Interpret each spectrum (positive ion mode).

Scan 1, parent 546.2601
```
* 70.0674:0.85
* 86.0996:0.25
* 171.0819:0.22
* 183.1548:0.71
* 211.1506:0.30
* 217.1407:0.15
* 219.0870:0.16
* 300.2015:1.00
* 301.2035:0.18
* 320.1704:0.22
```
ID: Ion formula probably C23H40N5O8S+. A better scan would help confirm this. Eluted at 214 s.

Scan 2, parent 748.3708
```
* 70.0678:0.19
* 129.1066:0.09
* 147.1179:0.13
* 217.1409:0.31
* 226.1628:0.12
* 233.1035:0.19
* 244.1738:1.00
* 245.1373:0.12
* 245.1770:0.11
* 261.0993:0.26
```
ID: [M+H]+ of C35H53N7O9S; a weak lead is CSCCC(NC(=O)C(N)CCC(=O)O)C(=O)N1CCCC1C(=O)NC(Cc1ccccc1)C(=O)N1CCCC1C(=O)NC(CCCCN)C(=O)O or something close to it. A better scan would help confirm this. Confidence 0.61. Eluted at 218 s.
Peak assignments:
- m/z 147.1179 C11H15+
- m/z 217.1409 C7H17N6O2+
- m/z 233.1035 C11H13N4O2+
- m/z 244.1738 C13H26NOS+
Structure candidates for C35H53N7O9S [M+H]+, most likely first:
- CSCCC(NC(=O)C(N)CCC(=O)O)C(=O)N1CCCC1C(=O)NC(Cc1ccccc1)C(=O)N1CCCC1C(=O)NC(CCCCN)C(=O)O (61%)
- none of these (39%)

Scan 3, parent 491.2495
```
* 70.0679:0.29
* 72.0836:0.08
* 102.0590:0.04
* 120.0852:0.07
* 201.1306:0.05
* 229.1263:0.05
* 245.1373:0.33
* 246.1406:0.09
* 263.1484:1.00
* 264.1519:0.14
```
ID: Composition C24H35N4O7+; not identified further. A better scan would help confirm this. Confidence 0.96. Eluted at 219 s.
Peak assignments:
- m/z 263.1484 C12H23O6+

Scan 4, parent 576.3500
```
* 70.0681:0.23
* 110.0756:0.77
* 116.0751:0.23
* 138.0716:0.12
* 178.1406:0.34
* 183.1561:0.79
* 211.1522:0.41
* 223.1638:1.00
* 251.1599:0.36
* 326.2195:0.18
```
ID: Composition C28H46N7O6+; not identified further. A better scan would help confirm this. Eluted at 220 s.

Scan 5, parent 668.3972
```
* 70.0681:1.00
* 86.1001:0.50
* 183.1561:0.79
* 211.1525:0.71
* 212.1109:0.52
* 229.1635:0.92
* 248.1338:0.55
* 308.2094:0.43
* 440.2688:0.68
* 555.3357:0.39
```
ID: Composition C31H54N7O9+; not identified further. A better scan would help confirm this. Eluted at 222 s.

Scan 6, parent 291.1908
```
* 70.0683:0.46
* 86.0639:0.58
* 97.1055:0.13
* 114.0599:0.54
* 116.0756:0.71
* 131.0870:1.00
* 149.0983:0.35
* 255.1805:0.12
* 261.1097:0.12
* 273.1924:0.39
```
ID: Composition C13H27N2O5+; not identified further. A better scan would help confirm this. Some main peaks are unassigned, so the spectrum may be mixed. Eluted at 224 s.

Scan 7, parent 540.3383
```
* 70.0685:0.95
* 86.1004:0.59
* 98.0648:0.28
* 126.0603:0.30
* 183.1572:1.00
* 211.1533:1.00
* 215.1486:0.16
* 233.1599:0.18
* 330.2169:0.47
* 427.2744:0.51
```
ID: Composition C26H46N5O7+; not identified further. A better scan would help confirm this. Eluted at 226 s.

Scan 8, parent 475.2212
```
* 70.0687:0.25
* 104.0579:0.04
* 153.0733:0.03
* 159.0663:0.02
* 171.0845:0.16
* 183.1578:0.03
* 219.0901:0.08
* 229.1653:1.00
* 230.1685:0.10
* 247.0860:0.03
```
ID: Composition C20H35N4O7S+; not identified further. A better scan would help confirm this. Confidence 0.91. Eluted at 228 s.
Peak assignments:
- m/z 171.0845 C9H15OS+
- m/z 229.1653 C10H21N4O2+

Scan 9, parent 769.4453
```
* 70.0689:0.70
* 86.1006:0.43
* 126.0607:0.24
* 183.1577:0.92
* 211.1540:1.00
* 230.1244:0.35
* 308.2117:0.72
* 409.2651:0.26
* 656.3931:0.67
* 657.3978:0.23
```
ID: Ion C35H61N8O11+, likely [M+H]+ of C35H60N8O11; structure open. A better scan would help confirm this. Confidence 0.74. Eluted at 229 s.
Peak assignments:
- m/z 211.1540 C8H17N7+•
- m/z 230.1244 C8H16N5O3+
- m/z 308.2117 C20H26N3+
Structure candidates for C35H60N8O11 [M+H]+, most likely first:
- CCC(C)C(N)C(=O)N1CCCC1C(=O)N1CCCC1C(=O)NC(CC(C)C)C(=O)NC(C(=O)NC(CCC(N)=O)C(=O)NC(C(=O)O)C(C)O)C(C)O (30%)
- CCC(C)C(N)C(=O)N1CCCC1C(=O)N1CCCC1C(=O)NC(C(=O)NC(C(=O)NC(CCC(N)=O)C(=O)NC(C(=O)O)C(C)O)C(C)O)C(C)CC (in silico) (3%)
- none of these (67%)

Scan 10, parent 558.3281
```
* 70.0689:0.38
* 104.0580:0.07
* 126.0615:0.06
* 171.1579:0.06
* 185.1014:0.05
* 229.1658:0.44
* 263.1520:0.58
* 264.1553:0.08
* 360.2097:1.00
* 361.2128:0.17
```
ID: [M+H]+ of C29H43N5O6; probably CC(C)C(N)C(=O)NC(C(=O)N1CCCC1C(=O)N1CCCC1C(=O)NC(Cc1ccccc1)C(=O)O)C(C)C or a near isomer. Likely class: Polypeptides. A better scan would help confirm this. Confidence 0.74. Eluted at 231 s.
Peak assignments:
- m/z 229.1658 C10H21N4O2+
- m/z 263.1520 C15H21NO3+•
- m/z 360.2097 C25H28O2+•
Structure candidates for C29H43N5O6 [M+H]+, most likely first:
- CC(C)C(N)C(=O)NC(C(=O)N1CCCC1C(=O)N1CCCC1C(=O)NC(Cc1ccccc1)C(=O)O)C(C)C (74%)
- none of these (26%)

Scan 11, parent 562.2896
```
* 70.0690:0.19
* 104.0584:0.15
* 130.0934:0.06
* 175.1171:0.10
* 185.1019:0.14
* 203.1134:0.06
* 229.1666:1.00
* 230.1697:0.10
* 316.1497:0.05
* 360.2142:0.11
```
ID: Ion C24H44N5O8S+, likely [M+H]+ of C24H43N5O8S; structure open. A better scan would help confirm this. Confidence 0.89. Eluted at 234 s.
Peak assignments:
- m/z 203.1134 C7H15N4O3+
- m/z 229.1666 C10H21N4O2+
- m/z 316.1497 C13H22N3O6+
Structure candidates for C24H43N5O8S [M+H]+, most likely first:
- CSCCC(NC(=O)C(NC(=O)C(N)C(C)O)C(C)O)C(=O)N1CCCC1C(=O)NC(CC(C)C)C(=O)O (in silico) (6%)
- CCC(C)C(NC(=O)C1CCCN1C(=O)C(CCSC)NC(=O)C(NC(=O)C(N)C(C)O)C(C)O)C(=O)O (in silico) (4%)
- none of these (90%)

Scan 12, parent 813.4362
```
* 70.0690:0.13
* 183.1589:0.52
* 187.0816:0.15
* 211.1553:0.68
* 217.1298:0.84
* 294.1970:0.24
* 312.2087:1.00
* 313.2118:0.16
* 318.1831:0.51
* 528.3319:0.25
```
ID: Ion C36H61N8O13+, likely [M+H]+ of C36H60N8O13; structure open. A better scan would help confirm this. Confidence 0.85. Eluted at 235 s.
Peak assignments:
- m/z 211.1553 C10H19N4O+
- m/z 217.1298 C8H17N4O3+
- m/z 294.1970 C19H24N3+
- m/z 312.2087 C21H28O2+•
- m/z 528.3319 C31H46NO6+

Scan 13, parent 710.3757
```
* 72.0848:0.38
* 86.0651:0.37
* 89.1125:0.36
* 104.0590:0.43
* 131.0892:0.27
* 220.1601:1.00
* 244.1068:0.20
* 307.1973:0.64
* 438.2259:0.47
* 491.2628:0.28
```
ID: Ion C29H56N7O11S+, likely [M+H]+ of C29H55N7O11S; structure open. A better scan would help confirm this. Confidence 0.71. Eluted at 236 s.
Peak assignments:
- m/z 131.0892 C7H15S+
- m/z 307.1973 C12H27N4O5+

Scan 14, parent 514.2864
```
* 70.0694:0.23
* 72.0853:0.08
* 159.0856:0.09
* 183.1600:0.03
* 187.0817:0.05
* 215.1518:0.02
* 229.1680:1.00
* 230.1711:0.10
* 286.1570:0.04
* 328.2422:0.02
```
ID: Ion C23H40N5O8+, likely [M+H]+ of C23H39N5O8; structure open. A better scan would help confirm this. Confidence 0.88. Eluted at 238 s.
Peak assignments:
- m/z 187.0817 C6H11N4O3+

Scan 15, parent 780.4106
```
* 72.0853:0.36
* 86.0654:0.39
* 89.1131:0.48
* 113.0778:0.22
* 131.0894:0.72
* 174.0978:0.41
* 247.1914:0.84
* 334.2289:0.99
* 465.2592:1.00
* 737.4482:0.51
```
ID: Ion formula probably C31H58N9O14+. A better scan would help confirm this. Confidence 0.76. Eluted at 240 s.
Peak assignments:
- m/z 174.0978 C5H12N5O2+
- m/z 334.2289 C22H28N3+
- m/z 465.2592 C24H37N2O7+

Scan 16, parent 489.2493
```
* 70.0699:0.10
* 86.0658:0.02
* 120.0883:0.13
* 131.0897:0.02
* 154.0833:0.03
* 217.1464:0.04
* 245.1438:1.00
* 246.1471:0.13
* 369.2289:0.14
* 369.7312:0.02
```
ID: Composition C28H33N4O4+; not identified further. A better scan would help confirm this. Some main peaks are unassigned, so the spectrum may be mixed. Eluted at 243 s.

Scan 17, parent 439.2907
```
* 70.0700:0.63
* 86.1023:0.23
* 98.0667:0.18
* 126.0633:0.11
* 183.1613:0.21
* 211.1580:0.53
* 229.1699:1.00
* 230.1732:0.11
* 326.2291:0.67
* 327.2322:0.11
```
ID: Composition C22H39N4O5+; not identified further. A better scan would help confirm this. Eluted at 245 s.

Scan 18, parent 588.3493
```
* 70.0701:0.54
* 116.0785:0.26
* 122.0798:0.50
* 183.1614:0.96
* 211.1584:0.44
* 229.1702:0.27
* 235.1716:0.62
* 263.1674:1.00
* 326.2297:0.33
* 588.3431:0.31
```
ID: Ion formula probably C29H46N7O6+. A better scan would help confirm this. Confidence 0.70. Eluted at 246 s.
Peak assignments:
- m/z 183.1614 C9H19N4+
- m/z 229.1702 C15H21N2+
- m/z 263.1674 C19H21N+•

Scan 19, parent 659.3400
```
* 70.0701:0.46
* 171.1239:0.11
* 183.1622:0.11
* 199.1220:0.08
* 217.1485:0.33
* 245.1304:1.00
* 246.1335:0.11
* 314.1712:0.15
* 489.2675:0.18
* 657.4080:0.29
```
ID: Composition C32H47N6O9+; not identified further. A better scan would help confirm this. Eluted at 248 s.

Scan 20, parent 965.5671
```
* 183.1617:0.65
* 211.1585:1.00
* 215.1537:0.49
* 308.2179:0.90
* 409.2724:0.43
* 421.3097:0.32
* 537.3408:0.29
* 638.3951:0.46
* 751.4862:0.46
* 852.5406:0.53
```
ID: Ion C45H77N10O13+, likely [M+H]+ of C45H76N10O13; structure open. Likely class: Polypeptides. A better scan would help confirm this. Confidence 0.81. Eluted at 250 s.
Peak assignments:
- m/z 215.1537 C14H19N2+
- m/z 308.2179 C13H30N3O5+
- m/z 421.3097 C29H41O2+
Structure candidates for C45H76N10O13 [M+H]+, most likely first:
- CCC(C)C(N)C(=O)N1CCCC1C(=O)N1CCCC1C(=O)NC(CC(C)C)C(=O)NC(C(=O)NC(CCC(N)=O)C(=O)NC(C(=O)N1CCCC1C(=O)NC(C(=O)O)C(C)C)C(C)O)C(C)O (42%)
- none of these (58%)

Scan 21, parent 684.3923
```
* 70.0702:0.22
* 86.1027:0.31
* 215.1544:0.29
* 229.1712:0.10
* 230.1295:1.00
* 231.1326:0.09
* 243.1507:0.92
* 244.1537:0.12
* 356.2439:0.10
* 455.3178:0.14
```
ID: Composition C31H54N7O10+; not identified further. A better scan would help confirm this. Eluted at 250 s.

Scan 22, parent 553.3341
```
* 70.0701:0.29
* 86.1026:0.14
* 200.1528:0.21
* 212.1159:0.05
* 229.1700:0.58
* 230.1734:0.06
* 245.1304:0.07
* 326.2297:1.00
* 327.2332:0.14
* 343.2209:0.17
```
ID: [M+H]+ of C26H44N6O7; a weak lead is CCC(C)C(NC(=O)C(N)CC(N)=O)C(=O)N1CCCC1C(=O)N1CCCC1C(=O)NC(CC(C)C)C(=O)O or something close to it. Likely class: Polypeptides. A better scan would help confirm this. Confidence 0.52. Eluted at 252 s.
Peak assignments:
- m/z 229.1700 C15H21N2+
- m/z 326.2297 C13H32N3O6+
- m/z 343.2209 C15H29N5O4+•
Structure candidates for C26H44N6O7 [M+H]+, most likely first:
- CCC(C)C(NC(=O)C(N)CC(N)=O)C(=O)N1CCCC1C(=O)N1CCCC1C(=O)NC(CC(C)C)C(=O)O (30%)
- CCC(C)C(NC(=O)C1CCCN1C(=O)C1CCCN1C(=O)C(NC(=O)C(N)CC(N)=O)C(C)CC)C(=O)O (in silico) (9%)
- none of these (61%)

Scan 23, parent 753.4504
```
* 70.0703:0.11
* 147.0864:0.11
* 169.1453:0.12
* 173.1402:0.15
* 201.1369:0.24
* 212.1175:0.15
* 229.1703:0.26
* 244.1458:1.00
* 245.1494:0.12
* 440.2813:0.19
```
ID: Ion C35H61N8O10+, likely [M+H]+ of C35H60N8O10; structure open. A better scan would help confirm this. Confidence 0.81. Eluted at 255 s.
Peak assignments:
- m/z 169.1453 C8H17N4+
- m/z 173.1402 C7H17N4O+
- m/z 212.1175 C13H14N3+
- m/z 229.1703 C15H21N2+
- m/z 244.1458 C16H20O2+•

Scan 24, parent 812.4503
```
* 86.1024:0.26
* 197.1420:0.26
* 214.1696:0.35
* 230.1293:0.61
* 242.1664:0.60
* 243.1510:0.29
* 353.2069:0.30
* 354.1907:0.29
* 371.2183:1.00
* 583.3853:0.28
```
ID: Ion formula probably C36H62N9O12+. A better scan would help confirm this. Confidence 0.72. Eluted at 256 s.
Peak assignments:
- m/z 230.1293 C13H16N3O+
- m/z 242.1664 C17H22O+•
- m/z 353.2069 C18H29N2O5+
- m/z 354.1907 C18H28NO6+

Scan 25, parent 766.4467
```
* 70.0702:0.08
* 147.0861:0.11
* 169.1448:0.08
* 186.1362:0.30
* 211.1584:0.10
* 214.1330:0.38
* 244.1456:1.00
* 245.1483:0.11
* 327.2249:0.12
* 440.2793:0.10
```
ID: Ion C35H60N9O10+, likely [M+H]+ of C35H59N9O10; structure open. A better scan would help confirm this. Confidence 0.75. Eluted at 257 s.
Peak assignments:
- m/z 169.1448 C8H17N4+
- m/z 244.1456 C16H20O2+•
- m/z 440.2793 C27H38NO4+

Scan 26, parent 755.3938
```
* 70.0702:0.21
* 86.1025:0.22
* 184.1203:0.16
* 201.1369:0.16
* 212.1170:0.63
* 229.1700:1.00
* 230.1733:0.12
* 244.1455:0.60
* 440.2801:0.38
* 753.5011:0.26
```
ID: Ion C33H55N8O12+, likely [M+H]+ of C33H54N8O12; structure open. A better scan would help confirm this. Confidence 0.86. Eluted at 258 s.
Peak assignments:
- m/z 229.1700 C15H21N2+
- m/z 244.1455 C14H18N3O+
- m/z 440.2801 C27H38NO4+

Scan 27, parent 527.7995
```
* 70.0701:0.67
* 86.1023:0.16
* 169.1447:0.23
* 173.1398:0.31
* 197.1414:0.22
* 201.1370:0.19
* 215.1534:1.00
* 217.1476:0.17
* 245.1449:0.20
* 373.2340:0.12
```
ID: Low-mass fragments fit 173.1398 C7H17N4O+, 169.1447 C8H17N4+. Formula: undetermined. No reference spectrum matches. Eluted at 258 s.

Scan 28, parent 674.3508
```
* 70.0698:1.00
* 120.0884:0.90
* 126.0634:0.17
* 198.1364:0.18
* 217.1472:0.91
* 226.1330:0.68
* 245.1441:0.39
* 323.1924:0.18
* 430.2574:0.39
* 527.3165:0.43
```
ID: Ion formula probably C32H48N7O9+. A better scan would help confirm this. Eluted at 263 s.

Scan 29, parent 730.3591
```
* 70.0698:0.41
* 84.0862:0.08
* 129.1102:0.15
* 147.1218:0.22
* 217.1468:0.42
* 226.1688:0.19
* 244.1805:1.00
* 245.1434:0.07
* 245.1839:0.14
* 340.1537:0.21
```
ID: Ion C35H52N7O8S+, likely [M+H]+ of C35H51N7O8S; structure open. A better scan would help confirm this. Confidence 0.74. Eluted at 268 s.
Peak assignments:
- m/z 217.1468 C14H19NO+•
- m/z 244.1805 C15H22N3+
- m/z 245.1434 C10H21N4OS+
Structure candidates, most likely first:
- CSCCC(NC(=O)C1CCC(=O)N1)C(=O)N1CCCC1C(=O)NC(Cc1ccccc1)C(=O)N1CCCC1C(=O)NC(CCCCN)C(=O)O as [M+H]+ (in silico) (9%)
- CSCCC(NC(=O)C(N)CCC(=O)O)C(=O)N1CCCC1C(=O)NC(Cc1ccccc1)C(=O)N1CCCC1C(=O)NC(CCCCN)C(=O)O as [M+H-H2O]+ (7%)
- none of these (84%)

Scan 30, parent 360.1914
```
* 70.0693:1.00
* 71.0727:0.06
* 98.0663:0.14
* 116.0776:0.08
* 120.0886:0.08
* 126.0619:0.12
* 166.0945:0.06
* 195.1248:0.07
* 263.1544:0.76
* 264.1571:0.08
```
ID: Composition C19H26N3O4+; not identified further. A better scan would help confirm this. Eluted at 270 s.

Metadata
Sample origin: Burkholderia
Mass spectrometer: impact
Time: 48 h
Medium: LB
Extract: solid-phase extraction
Title: Burkholderia trimethoprim LB
